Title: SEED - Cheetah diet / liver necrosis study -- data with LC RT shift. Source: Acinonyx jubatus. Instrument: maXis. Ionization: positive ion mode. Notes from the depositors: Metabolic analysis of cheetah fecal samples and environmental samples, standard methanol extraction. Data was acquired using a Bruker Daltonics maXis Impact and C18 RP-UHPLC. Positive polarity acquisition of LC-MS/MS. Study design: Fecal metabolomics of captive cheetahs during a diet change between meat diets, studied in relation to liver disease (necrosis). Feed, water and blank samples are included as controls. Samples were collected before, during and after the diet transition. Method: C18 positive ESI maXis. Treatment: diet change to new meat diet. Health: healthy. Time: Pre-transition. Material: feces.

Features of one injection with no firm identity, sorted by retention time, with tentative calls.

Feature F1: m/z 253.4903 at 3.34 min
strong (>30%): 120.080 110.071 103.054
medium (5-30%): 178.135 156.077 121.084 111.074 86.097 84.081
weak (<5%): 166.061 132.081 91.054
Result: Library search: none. No formula scored well.

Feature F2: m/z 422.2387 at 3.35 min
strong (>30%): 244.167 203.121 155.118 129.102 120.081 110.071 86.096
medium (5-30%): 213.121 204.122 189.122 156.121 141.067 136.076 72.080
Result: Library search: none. No formula scored well. By mass alone: 136.076 C8H10NO+, 129.102 C6H13N2O+, 120.081 C8H10N+, 110.071 C5H8N3+, 86.096 C5H12N+, 72.080 C4H10N+.

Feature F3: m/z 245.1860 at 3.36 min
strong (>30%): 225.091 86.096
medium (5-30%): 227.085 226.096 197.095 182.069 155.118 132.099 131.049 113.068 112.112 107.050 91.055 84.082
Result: Likely formula C12H24N2O3 ([M+H]+, ion C12H25N2O3+).
Fragment ions: 84.082 C5H10N+ | 86.096 C5H12N+ | 107.050 C7H7O+ | 112.112 C7H14N+ | 131.049 C9H7O+ | 155.118 C8H15N2O+ loss of C4H10O2
Structure candidates for C12H24N2O3 [M+H]+, most likely first: Leucylleucine, CC(C)CC(N)C(=O)NC(CC(C)C)C(=O)O: 0.11 | H-Leu-Ile-OH, CCC(C)C(NC(=O)C(N)CC(C)C)C(=O)O: 0.05 | not listed: 0.84

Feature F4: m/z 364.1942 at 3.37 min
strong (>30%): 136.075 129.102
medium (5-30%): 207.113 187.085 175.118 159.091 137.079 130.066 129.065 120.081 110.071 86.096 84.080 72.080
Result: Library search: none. No formula scored well. By mass alone: 159.091 C10H11N2+, 136.075 C8H10NO+, 129.102 C6H13N2O+, 120.081 C8H10N+, 110.071 C5H8N3+, 86.096 C5H12N+, 84.080 C5H10N+, 72.080 C4H10N+.

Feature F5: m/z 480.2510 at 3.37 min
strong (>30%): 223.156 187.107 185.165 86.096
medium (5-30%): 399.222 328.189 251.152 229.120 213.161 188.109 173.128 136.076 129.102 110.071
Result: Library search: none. No formula scored well. By mass alone: 173.128 C8H17N2O2+, 136.076 C8H10NO+, 129.102 C6H13N2O+, 110.071 C5H8N3+, 86.096 C5H12N+.

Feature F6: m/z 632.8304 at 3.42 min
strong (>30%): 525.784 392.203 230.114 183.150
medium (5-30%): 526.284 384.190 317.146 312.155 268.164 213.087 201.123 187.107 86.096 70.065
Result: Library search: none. No formula scored well. By mass alone: 86.096 C5H12N+, 70.065 C4H8N+.

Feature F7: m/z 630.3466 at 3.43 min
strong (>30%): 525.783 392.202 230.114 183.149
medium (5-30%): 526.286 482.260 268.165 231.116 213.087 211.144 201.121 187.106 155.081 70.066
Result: Likely formula C27H47N7O10 ([M+H]+, ion C27H48N7O10+). Likely class: Polypeptides. This scan alone may not settle the call.
Fragment ions: 70.066 C4H8N+ | 155.081 C7H11N2O2+ | 183.149 C10H19N2O+ | 211.144 C11H19N2O2+ | 230.114 C10H12N7+ | 268.165 C13H22N3O3+ | 482.260 C22H36N5O7+ | 526.286 C24H40N5O8+

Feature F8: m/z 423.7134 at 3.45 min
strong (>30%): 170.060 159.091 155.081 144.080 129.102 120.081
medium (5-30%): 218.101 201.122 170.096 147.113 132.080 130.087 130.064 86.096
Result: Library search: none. No formula scored well. By mass alone: 170.096 C12H12N+, 159.091 C10H11N2+, 155.081 C7H11N2O2+, 132.080 C9H10N+, 130.064 C9H8N+, 129.102 C6H13N2O+, 120.081 C8H10N+, 86.096 C5H12N+.

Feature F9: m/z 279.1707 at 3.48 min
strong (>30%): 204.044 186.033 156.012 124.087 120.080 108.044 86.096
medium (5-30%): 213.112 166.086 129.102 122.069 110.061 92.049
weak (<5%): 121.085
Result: Ion formula C15H23N2O3+; adduct and structure open. Much of the strong signal is not assigned to this ion.

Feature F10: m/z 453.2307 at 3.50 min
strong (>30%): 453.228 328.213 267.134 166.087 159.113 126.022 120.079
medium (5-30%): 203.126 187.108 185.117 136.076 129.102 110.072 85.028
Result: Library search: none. No formula scored well. By mass alone: 159.113 C7H15N2O2+, 136.076 C8H10NO+, 129.102 C6H13N2O+, 85.028 C4H5O2+.

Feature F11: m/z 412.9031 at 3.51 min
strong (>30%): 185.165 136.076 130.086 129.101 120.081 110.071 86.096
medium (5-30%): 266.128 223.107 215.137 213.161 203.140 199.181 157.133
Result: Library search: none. No formula scored well. By mass alone: 157.133 C8H17N2O+, 136.076 C8H10NO+, 130.086 C6H12NO2+, 120.081 C8H10N+, 86.096 C5H12N+.

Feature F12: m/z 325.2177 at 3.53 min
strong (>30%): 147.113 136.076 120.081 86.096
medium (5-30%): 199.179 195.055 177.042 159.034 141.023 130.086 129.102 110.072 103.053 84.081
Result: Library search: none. No formula scored well. By mass alone: 120.081 C8H10N+, 86.096 C5H12N+, 84.081 C5H10N+.

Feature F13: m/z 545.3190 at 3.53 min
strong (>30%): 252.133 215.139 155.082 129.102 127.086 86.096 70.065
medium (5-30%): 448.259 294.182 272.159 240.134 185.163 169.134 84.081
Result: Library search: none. Formula candidates: C28H46N2NaO7+ (score 0.11, explains 83%). By mass alone: 155.082 C7H11N2O2+, 129.102 C6H13N2O+, 127.086 C6H11N2O+, 86.096 C5H12N+, 84.081 C5H10N+, 70.065 C4H8N+.

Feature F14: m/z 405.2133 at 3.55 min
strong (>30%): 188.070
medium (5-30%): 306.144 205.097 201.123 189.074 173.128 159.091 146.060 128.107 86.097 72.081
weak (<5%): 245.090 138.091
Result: [M+H]+ of C20H28N4O5; probably CC(C)C(N)C(=O)NC(C(=O)NC(Cc1c[nH]c2ccccc12)C(=O)O)C(C)O or a near isomer.
Fragment ions: 72.081 C4H10N+ | 86.097 C5H12N+ | 128.107 C7H14NO+ | 138.091 C8H12NO+ | 146.060 C9H8NO+ | 159.091 C10H11N2+ | 173.128 C8H17N2O2+ | 188.070 C11H10NO2+ | 201.123 C9H17N2O3+ | 205.097 C11H13N2O2+ | 306.144 C15H20N3O4+ loss of C5H9NO
Structure candidates for C20H28N4O5 [M+H]+, most likely first: CC(C)C(N)C(=O)NC(C(=O)NC(Cc1c[nH]c2ccccc12)C(=O)O)C(C)O: 0.73 | not listed: 0.27

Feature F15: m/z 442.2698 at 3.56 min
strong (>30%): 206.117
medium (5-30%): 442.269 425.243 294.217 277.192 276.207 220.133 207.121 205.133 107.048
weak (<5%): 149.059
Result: Likely formula C25H35N3O4 ([M+H]+, ion C25H36N3O4+). Likely class: Phenols.
Fragment ions: 107.048 C7H7O+ | 149.059 C9H9O2+ | 205.133 C12H17N2O+ | 206.117 C12H16NO2+ | 220.133 C13H18NO2+ | 276.207 C16H26N3O+ | 294.217 C16H28N3O2+ | 425.243 C25H33N2O4+ loss of NH3 | 442.269 C25H36N3O4+ precursor
Structure candidates for C25H35N3O4 [M+H]+, most likely first: NCCCCN(CCCNC(=O)CCc1ccc(O)cc1)C(=O)CCc1ccc(O)cc1 (in silico): 0.11 | O=C(CCc1ccc(O)cc1)NCCCCNCCCNC(=O)CCc1ccc(O)cc1 (in silico): 0.05 | not listed: 0.84

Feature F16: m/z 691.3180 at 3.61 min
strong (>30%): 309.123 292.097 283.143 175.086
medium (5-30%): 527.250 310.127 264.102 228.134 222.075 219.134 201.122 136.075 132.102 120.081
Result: Best ion formula, uncertain: C33H47N4O12+.
Fragment ions: 120.081 C8H10N+ | 132.102 C6H14NO2+ | 136.075 C8H10NO+ | 175.086 C10H11N2O+ | 201.122 C9H17N2O3+ | 219.134 C9H19N2O4+ | 222.075 C11H12NO4+ | 228.134 C10H18N3O3+ | 264.102 C17H14NO2+ | 283.143 C17H19N2O2+ | 309.123 C18H17N2O3+ | 527.250 C27H35N4O7+

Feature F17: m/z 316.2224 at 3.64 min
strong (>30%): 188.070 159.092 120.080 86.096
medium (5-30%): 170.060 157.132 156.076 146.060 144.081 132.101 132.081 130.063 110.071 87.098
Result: Best ion formula, uncertain: C15H30N3O4+.
Fragment ions: 86.096 C5H12N+ | 110.071 C5H8N3+ | 120.080 C8H10N+ | 132.081 C9H10N+ | 132.101 C6H14NO2+ | 144.081 C10H10N+ | 146.060 C9H8NO+ | 156.076 C6H10N3O2+ | 159.092 C10H11N2+ | 170.060 C11H8NO+

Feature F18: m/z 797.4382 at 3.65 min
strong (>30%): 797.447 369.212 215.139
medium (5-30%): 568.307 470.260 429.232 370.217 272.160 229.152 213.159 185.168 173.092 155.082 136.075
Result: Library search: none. No formula scored well. By mass alone: 173.092 C7H13N2O3+, 155.082 C7H11N2O2+, 136.075 C8H10NO+.

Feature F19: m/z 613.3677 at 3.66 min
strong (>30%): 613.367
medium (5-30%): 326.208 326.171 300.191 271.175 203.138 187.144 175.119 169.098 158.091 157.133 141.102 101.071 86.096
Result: Likely formula C27H48N8O8 ([M+H]+, ion C27H49N8O8+). This scan alone may not settle the call.
Fragment ions: 86.096 C5H12N+ | 101.071 C4H9N2O+ | 141.102 C7H13N2O+ | 157.133 C8H17N2O+ | 158.091 C6H12N3O2+ | 169.098 C8H13N2O2+ | 175.119 C6H15N4O2+ | 187.144 C9H19N2O2+ | 203.138 C9H19N2O3+ | 271.175 C12H23N4O3+ | 300.191 C14H26N3O4+ | 326.208 C17H24N7+ | 613.367 C27H49N8O8+ precursor

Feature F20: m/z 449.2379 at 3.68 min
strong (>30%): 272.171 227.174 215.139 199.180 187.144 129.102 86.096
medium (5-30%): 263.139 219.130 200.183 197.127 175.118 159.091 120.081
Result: Likely formula C22H32N4O6 ([M+H]+, ion C22H33N4O6+). This scan alone may not settle the call.
Fragment ions: 86.096 C5H12N+ | 120.081 C8H10N+ | 129.102 C6H13N2O+ | 159.091 C10H11N2+ | 175.118 C6H15N4O2+ | 187.144 C9H19N2O2+ | 197.127 C10H17N2O2+ | 199.180 C11H23N2O+ | 215.139 C10H19N2O3+ | 227.174 C12H23N2O2+ | 263.139 C14H19N2O3+
Structure candidates for C22H32N4O6 [M+H]+, most likely first: CC(C)C(NC(=O)C(N)CO)C(=O)N1CCCC1C(=O)NC(Cc1ccccc1)C(=O)O (in silico): 0.16 | not listed: 0.84

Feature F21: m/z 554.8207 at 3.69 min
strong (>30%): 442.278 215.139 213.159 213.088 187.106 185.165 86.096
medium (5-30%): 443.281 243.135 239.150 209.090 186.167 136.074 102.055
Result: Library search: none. No formula scored well. By mass alone: 102.055 C4H8NO2+, 86.096 C5H12N+.

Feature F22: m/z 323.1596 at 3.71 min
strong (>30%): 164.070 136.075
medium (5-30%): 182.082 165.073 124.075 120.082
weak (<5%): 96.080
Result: Best ion formula, uncertain: C16H23N2O5+.
Fragment ions: 96.080 C6H10N+ | 124.075 C7H10NO+ | 136.075 C8H10NO+ | 164.070 C9H10NO2+

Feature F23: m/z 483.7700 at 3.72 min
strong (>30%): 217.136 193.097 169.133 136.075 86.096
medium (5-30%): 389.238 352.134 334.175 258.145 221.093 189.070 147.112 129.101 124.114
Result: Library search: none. No formula scored well. By mass alone: 169.133 C9H17N2O+, 147.112 C6H15N2O2+, 86.096 C5H12N+.

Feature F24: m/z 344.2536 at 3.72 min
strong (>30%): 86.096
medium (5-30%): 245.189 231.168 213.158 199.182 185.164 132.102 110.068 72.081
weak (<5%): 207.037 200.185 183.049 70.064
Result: Tentatively Leu-Ile-Val, CCC(C)C(NC(=O)C(N)CC(C)C)C(=O)NC(C(=O)O)C(C)C or a related isomer (C17H33N3O4, [M+H]+).
Fragment ions: 70.064 C4H8N+ | 72.081 C4H10N+ | 86.096 C5H12N+ | 132.102 C6H14NO2+ | 185.164 C10H21N2O+

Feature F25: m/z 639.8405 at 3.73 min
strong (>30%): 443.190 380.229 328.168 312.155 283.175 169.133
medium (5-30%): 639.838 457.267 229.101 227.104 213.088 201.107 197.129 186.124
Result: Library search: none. No formula scored well. By mass alone: 169.133 C9H17N2O+.

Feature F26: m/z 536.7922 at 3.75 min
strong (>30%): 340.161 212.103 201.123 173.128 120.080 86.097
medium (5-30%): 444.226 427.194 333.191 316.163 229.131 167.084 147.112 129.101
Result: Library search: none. No formula scored well. By mass alone: 173.128 C8H17N2O2+, 86.097 C5H12N+.

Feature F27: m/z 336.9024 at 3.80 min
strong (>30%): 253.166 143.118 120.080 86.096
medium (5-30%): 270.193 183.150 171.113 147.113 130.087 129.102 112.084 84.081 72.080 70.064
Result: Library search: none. No formula scored well. By mass alone: 129.102 C6H13N2O+, 120.080 C8H10N+, 86.096 C5H12N+, 72.080 C4H10N+.

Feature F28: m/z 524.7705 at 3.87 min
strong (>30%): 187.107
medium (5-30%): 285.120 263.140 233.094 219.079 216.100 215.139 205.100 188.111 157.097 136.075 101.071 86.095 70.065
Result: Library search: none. No formula scored well. By mass alone: 157.097 C7H13N2O2+, 136.075 C8H10NO+, 101.071 C4H9N2O+, 70.065 C4H8N+.

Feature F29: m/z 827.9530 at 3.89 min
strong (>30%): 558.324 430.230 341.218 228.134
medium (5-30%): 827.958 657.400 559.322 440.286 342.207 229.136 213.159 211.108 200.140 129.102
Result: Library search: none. No formula scored well.
